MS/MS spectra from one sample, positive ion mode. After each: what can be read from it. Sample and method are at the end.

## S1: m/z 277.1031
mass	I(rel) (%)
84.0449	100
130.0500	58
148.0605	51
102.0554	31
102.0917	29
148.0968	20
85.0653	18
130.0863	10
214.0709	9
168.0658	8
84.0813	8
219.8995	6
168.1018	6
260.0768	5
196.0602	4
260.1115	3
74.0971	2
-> Tentatively Glu-glu, NC(CCC(=O)O)C(=O)NC(CCC(=O)O)C(=O)O or a related isomer (C10H16N2O7, [M+H]+). Likely class: Carboxylic acids and derivatives. Retention 68 s.
Peaks: 260.0768: C10H14NO7+; 214.0709: C9H12NO5+; 196.0602: C9H10NO4+; 168.1018: C9H14NO2+; 168.0658: C8H10NO3+; 148.0968: C6H14NO3+; 148.0605: C5H10NO4+; 130.0863: C6H12NO2+; 130.0500: C5H8NO3+; 102.0917: C5H12NO+; 102.0554: C4H8NO2+; 85.0653: C5H9O+; 84.0813: C5H10N+; 84.0449: C4H6NO+
Chance of each structure for C10H16N2O7 [M+H]+: Glu-glu, NC(CCC(=O)O)C(=O)NC(CCC(=O)O)C(=O)O, p=0.65; .gamma.-Glutamyl-L-glutamic Acid, NC(CCC(=O)NC(CCC(=O)O)C(=O)O)C(=O)O, p=0.07; other, p=0.28

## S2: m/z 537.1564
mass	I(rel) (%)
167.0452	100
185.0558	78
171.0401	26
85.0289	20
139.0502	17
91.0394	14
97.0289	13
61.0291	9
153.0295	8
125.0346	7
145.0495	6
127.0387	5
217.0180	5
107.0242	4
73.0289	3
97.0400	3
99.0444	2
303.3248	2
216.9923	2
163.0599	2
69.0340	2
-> Ion formula probably C20H29N2O15+. Retention 71 s.
Peaks: 185.0558: C7H9N2O4+; 171.0401: C6H7N2O4+; 167.0452: C7H7N2O3+; 153.0295: C6H5N2O3+; 145.0495: C6H9O4+; 139.0502: C6H7N2O2+; 127.0387: C6H7O3+; 125.0346: C5H5N2O2+; 97.0289: C5H5O2+; 91.0394: C3H7O3+; 85.0289: C4H5O2+; 61.0291: C2H5O2+

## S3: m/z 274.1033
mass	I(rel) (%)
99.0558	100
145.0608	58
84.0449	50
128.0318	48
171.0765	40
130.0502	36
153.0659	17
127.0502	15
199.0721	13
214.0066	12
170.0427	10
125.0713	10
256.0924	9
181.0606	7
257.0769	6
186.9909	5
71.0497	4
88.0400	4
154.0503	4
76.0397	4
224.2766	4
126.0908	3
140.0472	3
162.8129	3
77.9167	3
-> Tentatively C=C(NC(=O)CCC(N)C(=O)O)C(=O)NCC(=O)O (C10H15N3O6, [M+H]+). Likely class: Carboxylic acids and derivatives. Retention 61 s.
Peaks: 257.0769: C10H13N2O6+; 199.0721: C8H11N2O4+; 181.0606: C8H9N2O3+; 171.0765: C7H11N2O3+; 153.0659: C7H9N2O2+; 145.0608: C5H9N2O3+; 130.0502: C5H8NO3+; 127.0502: C5H7N2O2+; 125.0713: C6H9N2O+; 99.0558: C4H7N2O+; 84.0449: C4H6NO+; 71.0497: C4H7O+
Chance of each structure for C10H15N3O6 [M+H]+: C=C(NC(=O)CCC(N)C(=O)O)C(=O)NCC(=O)O, p=0.52; other, p=0.48

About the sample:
Source: Synechocystis sp. PCC 6803 substr. GT-T
Instrument: Q Exactive HF
Extract: 80% methanol
Material: cell pellet
Setting: shaking flask culture
Study: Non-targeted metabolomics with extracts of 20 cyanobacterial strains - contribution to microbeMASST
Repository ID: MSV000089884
